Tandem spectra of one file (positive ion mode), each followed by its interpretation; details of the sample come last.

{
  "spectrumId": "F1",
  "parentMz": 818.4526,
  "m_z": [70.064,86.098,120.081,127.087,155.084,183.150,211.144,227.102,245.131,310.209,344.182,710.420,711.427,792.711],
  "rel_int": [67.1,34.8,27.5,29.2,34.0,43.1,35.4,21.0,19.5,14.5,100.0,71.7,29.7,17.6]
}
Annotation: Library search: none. Formula: undetermined. Fragments with one fitting formula: 127.087 C6H11N2O+, 120.081 C8H10N+. Commonly read as 120.081 (phenylalanine immonium), though other structures fit. Retention 11.7 min.

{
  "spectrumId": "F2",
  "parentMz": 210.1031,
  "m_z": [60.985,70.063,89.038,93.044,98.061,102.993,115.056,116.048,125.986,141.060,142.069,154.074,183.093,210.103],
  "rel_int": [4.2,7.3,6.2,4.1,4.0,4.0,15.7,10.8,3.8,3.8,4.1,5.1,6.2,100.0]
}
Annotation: Best ion formula, uncertain: C13H12N3+. This scan alone may not settle the call. Retention 11.8 min.

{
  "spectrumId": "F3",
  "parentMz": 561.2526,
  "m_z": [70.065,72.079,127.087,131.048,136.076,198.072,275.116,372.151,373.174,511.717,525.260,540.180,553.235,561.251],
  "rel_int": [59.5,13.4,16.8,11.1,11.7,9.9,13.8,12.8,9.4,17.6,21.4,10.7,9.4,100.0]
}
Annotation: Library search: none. Formula: undetermined. Fragments with one fitting formula: 136.076 C8H10NO+, 127.087 C6H11N2O+, 70.065 C4H8N+. Commonly read as 136.076 (tyrosine immonium), 70.065 (proline immonium), though other structures fit. Retention 11.8 min.

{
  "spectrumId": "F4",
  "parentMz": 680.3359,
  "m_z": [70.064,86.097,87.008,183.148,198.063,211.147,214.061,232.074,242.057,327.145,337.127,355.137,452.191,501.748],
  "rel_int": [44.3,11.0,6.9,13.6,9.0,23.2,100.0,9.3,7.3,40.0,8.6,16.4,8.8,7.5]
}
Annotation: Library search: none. Formula: undetermined. Fragments with one fitting formula: 87.008 C3H3O3+, 86.097 C5H12N+, 70.064 C4H8N+. Commonly read as 70.064 (proline immonium), though other structures fit. Retention 11.8 min.

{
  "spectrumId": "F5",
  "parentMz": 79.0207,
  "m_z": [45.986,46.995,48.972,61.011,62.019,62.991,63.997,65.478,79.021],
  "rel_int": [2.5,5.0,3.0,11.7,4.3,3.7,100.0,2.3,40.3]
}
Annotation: [M+H]+ of C2H6OS, probably Dimethyl sulfoxide, C[S+](C)[O-]. Retention 11.8 min.
Candidates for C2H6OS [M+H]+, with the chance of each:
- Dimethyl sulfoxide, C[S+](C)[O-] 78%
- other 22%
Annotated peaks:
- 79.021 = C2H7OS+ precursor
- 61.011 = C2H5S+ (loss of H2O)
- 46.995 = CH3S+ (loss of CH4O)

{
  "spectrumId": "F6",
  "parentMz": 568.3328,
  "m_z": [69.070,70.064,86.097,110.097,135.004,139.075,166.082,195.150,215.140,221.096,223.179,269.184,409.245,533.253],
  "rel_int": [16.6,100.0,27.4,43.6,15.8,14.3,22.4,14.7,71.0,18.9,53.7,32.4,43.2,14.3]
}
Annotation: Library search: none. Formula: undetermined. Fragments with one fitting formula: 110.097 C7H12N+, 86.097 C5H12N+, 69.070 C5H9+. Commonly read as 86.097 (leucine or isoleucine immonium), though other structures fit. Retention 11.9 min.

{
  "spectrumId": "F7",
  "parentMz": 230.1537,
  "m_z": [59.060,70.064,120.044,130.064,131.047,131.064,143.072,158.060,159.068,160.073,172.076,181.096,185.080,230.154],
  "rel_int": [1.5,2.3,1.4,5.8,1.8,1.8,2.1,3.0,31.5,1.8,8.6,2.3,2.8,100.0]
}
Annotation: Ion C15H20NO+, likely [M+H]+ of C15H19NO; structure open. This scan alone may not settle the call. Retention 11.9 min.
Candidates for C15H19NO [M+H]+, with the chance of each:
- 2-hexyl-1H-quinolin-4-one, CCCCCCc1cc(=O)c2ccccc2[nH]1 (in silico) 10%
- 2-(2,3-dimethylbutyl)quinoline-4-one, CC(C)C(C)Cc1cc(=O)c2ccccc2[nH]1 4%
- other 86%
Annotated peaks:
- 230.154 = C15H20NO+ precursor
- 172.076 = C11H10NO+ (loss of C4H10)
- 159.068 = C10H9NO+•
- 158.060 = C10H8NO+ (loss of C5H12)
- 130.064 = C9H8N+
- 120.044 = C7H6NO+

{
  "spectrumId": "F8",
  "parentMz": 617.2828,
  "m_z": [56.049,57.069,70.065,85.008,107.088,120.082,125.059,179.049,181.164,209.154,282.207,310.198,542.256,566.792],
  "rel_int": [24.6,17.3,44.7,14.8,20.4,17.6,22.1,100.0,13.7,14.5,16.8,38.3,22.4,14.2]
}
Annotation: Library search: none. Formula: undetermined. Fragments with one fitting formula: 70.065 C4H8N+, 57.069 C4H9+, 56.049 C3H6N+. Commonly read as 70.065 (proline immonium), though other structures fit. Retention 12.0 min.

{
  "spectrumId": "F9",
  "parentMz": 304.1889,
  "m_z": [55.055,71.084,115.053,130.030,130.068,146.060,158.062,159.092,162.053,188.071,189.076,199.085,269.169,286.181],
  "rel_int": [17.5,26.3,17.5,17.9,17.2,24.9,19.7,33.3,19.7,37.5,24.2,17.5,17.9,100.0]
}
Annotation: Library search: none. Formula: undetermined. Retention 12.0 min.

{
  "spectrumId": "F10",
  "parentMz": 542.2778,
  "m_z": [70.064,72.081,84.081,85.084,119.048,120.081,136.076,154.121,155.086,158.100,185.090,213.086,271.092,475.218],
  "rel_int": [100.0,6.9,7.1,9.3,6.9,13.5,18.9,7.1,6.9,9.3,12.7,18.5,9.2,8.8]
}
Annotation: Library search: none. Formula: undetermined. Fragments with one fitting formula: 155.086 C12H11+, 136.076 C8H10NO+, 120.081 C8H10N+, 84.081 C5H10N+, 72.081 C4H10N+. Commonly read as 136.076 (tyrosine immonium), though other structures fit. Retention 12.0 min.

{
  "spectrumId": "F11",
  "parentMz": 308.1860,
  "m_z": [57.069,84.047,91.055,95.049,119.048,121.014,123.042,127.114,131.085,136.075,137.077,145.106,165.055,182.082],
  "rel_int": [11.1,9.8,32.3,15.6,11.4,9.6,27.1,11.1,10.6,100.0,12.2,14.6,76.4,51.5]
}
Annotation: The ion is C17H26NO4+. This scan alone may not settle the call. Retention 12.0 min.
Annotated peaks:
- 182.082 = C9H12NO3+
- 165.055 = C9H9O3+
- 131.085 = C10H11+
- 95.049 = C6H7O+
- 91.055 = C7H7+
- 57.069 = C4H9+

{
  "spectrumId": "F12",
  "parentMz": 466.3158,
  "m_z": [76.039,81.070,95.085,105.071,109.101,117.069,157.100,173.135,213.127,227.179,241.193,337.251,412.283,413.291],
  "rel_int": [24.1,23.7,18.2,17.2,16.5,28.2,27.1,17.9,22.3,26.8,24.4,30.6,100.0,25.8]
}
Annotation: Tentatively glycocholic acid, CC(CCC(=O)NCC(=O)O)C1CCC2C3C(O)CC4CC(O)CCC4(C)C3CC(O)C12C or a related isomer (C26H43NO6, [M+H]+). Retention 12.1 min.
Annotated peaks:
- 413.291 = C23H41O6+ (loss of C3H3N)
- 412.283 = C23H40O6+•
- 227.179 = C17H23+
- 157.100 = C12H13+
- 117.069 = C9H9+
- 109.101 = C8H13+
- 95.085 = C7H11+
- 81.070 = C6H9+
- 76.039 = C2H6NO2+

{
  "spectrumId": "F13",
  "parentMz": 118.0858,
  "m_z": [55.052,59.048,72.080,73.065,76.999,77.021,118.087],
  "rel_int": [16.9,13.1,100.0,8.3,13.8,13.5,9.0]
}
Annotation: Best ion formula, uncertain: C5H12NO2+. Retention 12.2 min.

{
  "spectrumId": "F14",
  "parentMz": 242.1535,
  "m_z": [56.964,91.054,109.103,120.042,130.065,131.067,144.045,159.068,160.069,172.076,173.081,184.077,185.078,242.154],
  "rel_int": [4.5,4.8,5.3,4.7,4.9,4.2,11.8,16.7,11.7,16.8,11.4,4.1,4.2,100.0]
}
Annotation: The ion is C16H20NO+. Retention 12.2 min.

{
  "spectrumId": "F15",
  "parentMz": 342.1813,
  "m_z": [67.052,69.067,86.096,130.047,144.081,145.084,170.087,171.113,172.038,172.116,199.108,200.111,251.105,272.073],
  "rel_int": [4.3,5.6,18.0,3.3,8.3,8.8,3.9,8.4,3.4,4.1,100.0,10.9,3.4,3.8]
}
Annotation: Best ion formula, uncertain: C19H24N3O3+. Retention 12.2 min.
Annotated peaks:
- 199.108 = C9H15N2O3+
- 171.113 = C8H15N2O2+
- 144.081 = C10H10N+
- 86.096 = C5H12N+

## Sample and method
Species: Pseudomonas aeruginosa
MS platform: timsTOF Pro
Preparation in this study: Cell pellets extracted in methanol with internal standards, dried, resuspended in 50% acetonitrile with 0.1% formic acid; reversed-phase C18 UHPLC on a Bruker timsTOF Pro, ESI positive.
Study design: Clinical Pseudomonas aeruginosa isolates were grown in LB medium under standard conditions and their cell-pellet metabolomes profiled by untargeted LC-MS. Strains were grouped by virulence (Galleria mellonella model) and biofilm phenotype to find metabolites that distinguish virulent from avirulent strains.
Medium: LB medium
Method: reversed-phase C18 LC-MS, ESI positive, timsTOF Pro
Strain: isolate ESP046
Time: grown to OD600 about 2
Material: bacterial cell pellet
Extract: methanol
Project: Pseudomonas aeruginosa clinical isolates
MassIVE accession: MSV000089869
